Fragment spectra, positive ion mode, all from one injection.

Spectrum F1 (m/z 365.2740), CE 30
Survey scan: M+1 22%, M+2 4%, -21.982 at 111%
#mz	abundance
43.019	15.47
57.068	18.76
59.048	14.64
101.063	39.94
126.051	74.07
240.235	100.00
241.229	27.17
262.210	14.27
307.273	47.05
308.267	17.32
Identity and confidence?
Ion formula C19H38N2NaO3+; adduct and structure open. This ion alone may not settle the call. Some main peaks are unassigned, so the spectrum may be mixed. tR 5.9 min.

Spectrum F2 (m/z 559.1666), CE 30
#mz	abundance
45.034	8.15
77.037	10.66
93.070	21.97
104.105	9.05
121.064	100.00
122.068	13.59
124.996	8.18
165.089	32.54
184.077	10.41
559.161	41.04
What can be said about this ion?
Low-mass fragments fit 93.070 C7H9+, 45.034 C2H5O+. Formula: undetermined. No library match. tR 6.0 min.

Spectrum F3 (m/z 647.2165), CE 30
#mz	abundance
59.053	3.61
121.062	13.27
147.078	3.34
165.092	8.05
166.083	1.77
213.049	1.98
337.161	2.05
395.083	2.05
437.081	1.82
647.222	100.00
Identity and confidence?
Low-mass fragments fit 165.092 C10H13O2+. Formula: undetermined. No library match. tR 6.1 min.

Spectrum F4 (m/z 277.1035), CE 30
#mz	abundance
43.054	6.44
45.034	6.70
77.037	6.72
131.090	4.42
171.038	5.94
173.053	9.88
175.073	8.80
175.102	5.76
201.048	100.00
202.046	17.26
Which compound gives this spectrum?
Low-mass fragments fit 45.034 C2H5O+, 43.054 C3H7+. Formula: undetermined. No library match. tR 6.1 min.

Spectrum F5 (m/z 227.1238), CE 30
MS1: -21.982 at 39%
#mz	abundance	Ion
41.038	34.45	C3H5+
43.055	70.70	C3H7+
55.054	31.25	C4H7+
57.070	63.92	C4H9+
58.065	21.20
60.082	100.00
81.071	34.55	C6H9+
91.055	21.39	C7H7+
93.067	16.41
95.085	17.61	C7H11+
What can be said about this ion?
Best ion formula, uncertain: C10H20NaO4+. This ion alone may not settle the call. (p = 0.83). tR 6.1 min.

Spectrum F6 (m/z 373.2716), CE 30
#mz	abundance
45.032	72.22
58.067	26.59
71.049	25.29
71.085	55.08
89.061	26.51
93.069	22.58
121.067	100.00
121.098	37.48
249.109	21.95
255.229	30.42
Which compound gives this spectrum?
Best ion formula, uncertain: C24H37O3+. Some main peaks are unassigned, so the spectrum may be mixed. tR 6.2 min.

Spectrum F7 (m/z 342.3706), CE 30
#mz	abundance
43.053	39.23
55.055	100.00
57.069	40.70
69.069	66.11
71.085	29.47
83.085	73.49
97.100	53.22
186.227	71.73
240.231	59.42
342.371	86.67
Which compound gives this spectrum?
Low-mass fragments fit 83.085 C6H11+, 71.085 C5H11+, 69.069 C5H9+, 57.069 C4H9+, 55.055 C4H7+. Formula: undetermined. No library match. tR 6.2 min.

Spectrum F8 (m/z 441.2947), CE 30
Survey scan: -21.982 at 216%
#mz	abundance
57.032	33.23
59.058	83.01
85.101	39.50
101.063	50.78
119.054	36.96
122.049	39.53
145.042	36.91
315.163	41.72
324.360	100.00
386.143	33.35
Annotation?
Best ion formula, uncertain: C26H42NaO4+. This ion alone may not settle the call. Some main peaks are unassigned, so the spectrum may be mixed. tR 6.2 min.

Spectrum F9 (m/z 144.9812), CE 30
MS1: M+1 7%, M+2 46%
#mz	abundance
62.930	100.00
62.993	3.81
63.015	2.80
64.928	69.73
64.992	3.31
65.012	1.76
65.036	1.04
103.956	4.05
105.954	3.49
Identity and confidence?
Reads as inorganic or metal-containing ion. (p = 0.80). tR 6.3 min.

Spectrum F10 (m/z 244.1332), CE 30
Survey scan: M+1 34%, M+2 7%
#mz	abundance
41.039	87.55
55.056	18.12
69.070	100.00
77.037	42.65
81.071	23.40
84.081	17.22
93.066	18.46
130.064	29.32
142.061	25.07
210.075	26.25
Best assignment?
Low-mass fragments fit 84.081 C5H10N+, 81.071 C6H9+, 69.070 C5H9+, 41.039 C3H5+. Formula: undetermined. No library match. tR 6.3 min.

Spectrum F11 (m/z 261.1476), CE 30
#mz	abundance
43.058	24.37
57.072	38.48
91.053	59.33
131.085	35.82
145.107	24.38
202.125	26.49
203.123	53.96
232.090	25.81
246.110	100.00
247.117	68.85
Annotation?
Best ion formula, uncertain: C16H21O3+. This spectrum alone may not be enough to confirm it. Some main peaks are unassigned, so the spectrum may be mixed. tR 6.3 min.

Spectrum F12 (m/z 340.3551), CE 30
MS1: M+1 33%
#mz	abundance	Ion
43.055	64.70	C3H7+
55.055	68.95	C4H7+
58.067	65.38
69.071	36.52	C5H9+
71.086	48.14	C5H11+
81.071	36.50	C6H9+
99.081	31.52	C6H11O+
155.143	100.00	C10H19O+
186.219	92.87
340.357	36.16	C22H46NO+ precursor
What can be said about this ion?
Best ion formula, uncertain: C22H46NO+. This spectrum alone may not be enough to confirm it. (p = 0.80). tR 6.3 min.
Structure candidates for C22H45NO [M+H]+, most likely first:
0.07 Docosanamide, CCCCCCCCCCCCCCCCCCCCCC(N)=O
0.05 4-octadecylmorpholine, CCCCCCCCCCCCCCCCCCN1CCOCC1
0.88 something else

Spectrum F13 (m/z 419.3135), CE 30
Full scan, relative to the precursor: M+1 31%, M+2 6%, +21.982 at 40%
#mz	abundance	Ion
43.054	40.62	C3H7+
57.071	47.53	C4H9+
58.075	3.29
71.086	72.61	C5H11+
72.089	5.58
85.102	28.96	C6H13+
149.023	100.00	C8H5O3+
149.124	5.13
150.026	11.10
324.362	3.90
Best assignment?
[M+H]+ of C26H42O4; a weak lead is Diisononyl phthalate, CC(C)CCCCCCOC(=O)c1ccccc1C(=O)OCCCCCCC(C)C or something close to it. (p = 0.58). tR 6.4 min.
Structure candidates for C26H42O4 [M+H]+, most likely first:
0.58 Diisononyl phthalate, CC(C)CCCCCCOC(=O)c1ccccc1C(=O)OCCCCCCC(C)C
0.08 Bis(3,5,5-trimethylhexyl) phthalate, CC(CCOC(=O)c1ccccc1C(=O)OCCC(C)CC(C)(C)C)CC(C)(C)C
0.34 something else

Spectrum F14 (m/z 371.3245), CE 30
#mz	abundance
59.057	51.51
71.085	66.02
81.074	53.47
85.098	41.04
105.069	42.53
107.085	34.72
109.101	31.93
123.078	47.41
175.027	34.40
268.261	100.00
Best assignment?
Best ion formula, uncertain: C21H43N2O3+. This scan alone may not settle the call. tR 6.4 min.

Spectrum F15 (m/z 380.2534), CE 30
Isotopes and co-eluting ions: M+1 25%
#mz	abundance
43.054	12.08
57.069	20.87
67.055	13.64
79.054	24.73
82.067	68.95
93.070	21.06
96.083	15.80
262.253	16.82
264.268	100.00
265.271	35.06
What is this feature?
Ion formula C18H39NO5P+; adduct and structure open. tR 6.4 min.

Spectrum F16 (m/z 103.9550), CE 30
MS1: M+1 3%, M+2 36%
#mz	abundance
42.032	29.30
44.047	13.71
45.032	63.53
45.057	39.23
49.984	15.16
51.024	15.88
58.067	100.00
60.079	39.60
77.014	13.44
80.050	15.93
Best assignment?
Formula: undetermined. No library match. tR 6.4 min.

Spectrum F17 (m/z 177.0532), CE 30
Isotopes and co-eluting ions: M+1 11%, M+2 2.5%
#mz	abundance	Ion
41.041	7.15
58.065	21.39
59.062	25.61
65.038	62.99	C5H5+
66.039	7.42
91.054	100.00	C7H7+ (loss of C3H2O3)
93.034	14.69	C6H5O+ (loss of C4H4O2)
93.064	6.62
121.026	14.76
121.055	7.10
Which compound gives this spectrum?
Best ion formula, uncertain: C10H9O3+. (p = 0.55). tR 6.5 min.

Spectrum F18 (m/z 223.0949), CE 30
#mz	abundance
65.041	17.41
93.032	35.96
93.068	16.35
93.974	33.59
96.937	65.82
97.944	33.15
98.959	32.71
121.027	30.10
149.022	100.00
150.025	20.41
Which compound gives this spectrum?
C12H15O4+; most likely C12H14O4 as [M+H]+. No structure assigned. Some main peaks are unassigned, so the spectrum may be mixed. tR 6.5 min.

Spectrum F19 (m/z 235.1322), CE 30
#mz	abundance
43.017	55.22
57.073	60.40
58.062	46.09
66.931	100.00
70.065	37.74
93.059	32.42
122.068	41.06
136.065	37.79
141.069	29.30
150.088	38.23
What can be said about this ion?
Low-mass fragments fit 70.065 C4H8N+, 43.017 C2H3O+. Formula: undetermined. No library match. tR 6.5 min.

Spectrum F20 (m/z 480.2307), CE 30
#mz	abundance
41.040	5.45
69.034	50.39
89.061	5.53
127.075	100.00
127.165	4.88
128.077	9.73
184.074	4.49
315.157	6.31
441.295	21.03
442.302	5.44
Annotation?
Low-mass fragments fit 89.061 C4H9O2+, 41.040 C3H5+. Formula: undetermined. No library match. tR 6.6 min.

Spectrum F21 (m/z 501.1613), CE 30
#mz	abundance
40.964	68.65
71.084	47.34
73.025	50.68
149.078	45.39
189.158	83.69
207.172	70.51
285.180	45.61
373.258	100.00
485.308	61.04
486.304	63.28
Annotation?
Low-mass fragments fit 71.084 C5H11+. Formula: undetermined. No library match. tR 6.6 min.

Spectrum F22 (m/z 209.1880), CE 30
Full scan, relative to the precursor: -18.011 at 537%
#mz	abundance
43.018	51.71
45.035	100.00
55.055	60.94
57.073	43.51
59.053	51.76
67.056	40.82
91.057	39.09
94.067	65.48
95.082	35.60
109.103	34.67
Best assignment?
Formula: undetermined. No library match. tR 6.7 min.

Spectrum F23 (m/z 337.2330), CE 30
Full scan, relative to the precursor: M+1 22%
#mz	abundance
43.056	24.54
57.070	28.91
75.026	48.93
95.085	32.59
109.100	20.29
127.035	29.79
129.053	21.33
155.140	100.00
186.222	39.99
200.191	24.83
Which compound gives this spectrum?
Best ion formula, uncertain: C20H33O4+. This spectrum alone may not be enough to confirm it. Some main peaks are unassigned, so the spectrum may be mixed. tR 6.7 min.

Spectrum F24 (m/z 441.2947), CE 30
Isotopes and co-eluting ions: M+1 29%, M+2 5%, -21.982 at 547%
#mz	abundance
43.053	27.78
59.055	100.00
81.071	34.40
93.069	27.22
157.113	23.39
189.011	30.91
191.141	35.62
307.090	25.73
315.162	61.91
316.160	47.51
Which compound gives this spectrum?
Low-mass fragments fit 81.071 C6H9+. Formula: undetermined. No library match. tR 6.8 min.

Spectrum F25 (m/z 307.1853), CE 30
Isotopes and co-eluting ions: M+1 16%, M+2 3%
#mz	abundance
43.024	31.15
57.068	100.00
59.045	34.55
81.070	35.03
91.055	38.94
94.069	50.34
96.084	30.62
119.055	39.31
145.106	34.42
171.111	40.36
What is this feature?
Best ion formula, uncertain: C16H28NaO4+. This ion alone may not settle the call. Some main peaks are unassigned, so the spectrum may be mixed. tR 6.8 min.

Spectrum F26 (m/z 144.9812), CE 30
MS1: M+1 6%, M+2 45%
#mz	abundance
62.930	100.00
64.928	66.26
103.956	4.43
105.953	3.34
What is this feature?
Reads as inorganic or metal-containing ion. (p = 0.80). tR 6.8 min.

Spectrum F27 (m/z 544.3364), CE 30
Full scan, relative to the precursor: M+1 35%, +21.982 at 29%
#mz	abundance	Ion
45.036	9.34
59.051	7.97
81.070	7.88	C6H9+
86.097	17.69	C5H12N+
104.110	55.76
105.108	9.25
127.073	8.79
184.073	100.00	C5H15NO4P+
185.081	11.64	C9H13O4+
485.256	12.13
Which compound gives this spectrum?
A weak lead: LPC 20:4, C28H50NO7P, [M+H]+. (p = 0.61). tR 6.8 min.

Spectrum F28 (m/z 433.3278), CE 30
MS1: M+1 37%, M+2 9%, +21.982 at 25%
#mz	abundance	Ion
43.056	48.80
57.070	83.98	C4H9+
71.086	100.00	C5H11+
85.102	29.44	C6H13+
149.023	98.10	C8H5O3+
149.094	8.00
150.028	13.43
195.094	9.18
313.142	12.74
314.147	5.81
Identity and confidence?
Best ion formula, uncertain: C27H45O4+. This spectrum alone may not be enough to confirm it. (p = 0.76). tR 6.9 min.

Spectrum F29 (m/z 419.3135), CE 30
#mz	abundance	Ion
43.055	33.72	C3H7+
57.071	54.05	C4H9+
58.074	3.21
71.086	72.51	C5H11+
72.090	6.05
85.102	28.71	C6H13+
86.106	2.72
121.029	2.06
149.024	100.00	C8H5O3+
150.026	10.94
Annotation?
[M+H]+ of C26H42O4; a weak lead is Diisononyl phthalate, CC(C)CCCCCCOC(=O)c1ccccc1C(=O)OCCCCCCC(C)C or something close to it. Class: Benzene and substituted derivatives. (p = 0.59). tR 6.9 min.
Structure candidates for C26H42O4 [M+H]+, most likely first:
0.59 Diisononyl phthalate, CC(C)CCCCCCOC(=O)c1ccccc1C(=O)OCCCCCCC(C)C
0.08 Bis(3,5,5-trimethylhexyl) phthalate, CC(CCOC(=O)c1ccccc1C(=O)OCCC(C)CC(C)(C)C)CC(C)(C)C
0.33 something else

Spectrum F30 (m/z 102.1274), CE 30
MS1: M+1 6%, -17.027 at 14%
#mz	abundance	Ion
43.019	3.82
43.039	3.50
44.050	23.38	C2H6N+ (loss of C4H10)
45.034	17.96
45.058	26.42
46.064	2.38
58.066	100.00	C3H8N+ (loss of C3H8)
59.071	6.96
60.081	26.05	C3H10N+ (loss of C3H6)
74.097	2.88
Which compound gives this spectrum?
Best ion formula, uncertain: C6H16N+. This spectrum alone may not be enough to confirm it. (p = 0.84). tR 6.9 min.
Structure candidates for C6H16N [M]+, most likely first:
0.37 trimethyl(propyl)azanium, CCC[N+](C)(C)C
0.04 trimethyl(propan-2-yl)azanium, CC(C)[N+](C)(C)C
0.59 something else

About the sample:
MS platform: Agilent 6530 QTOF
Study design: Male mice were fed a low-fat diet, a high-fat diet, or a high-fat diet followed by reversal to low-fat diet. Serum metabolomes and lipidomes were profiled to test whether obesity and weight loss cause reversible metabolic changes.
Sample metadata: method: metabolomics, positive mode, reversed phase C18, Agilent 6530 QTOF; run type: pooled QC; chromatography: Reversed phase; Agilent ZORBAX Eclipse Plus C18 (50 x 2.1mm,1.8um); material: Blood (serum)
Data set: A multi-omic census reveals obesity-associated microRNA miR-let-7 as novel instigator of adipose mitochondrial dysfunction and of intergenerational metabolic decline.
Repository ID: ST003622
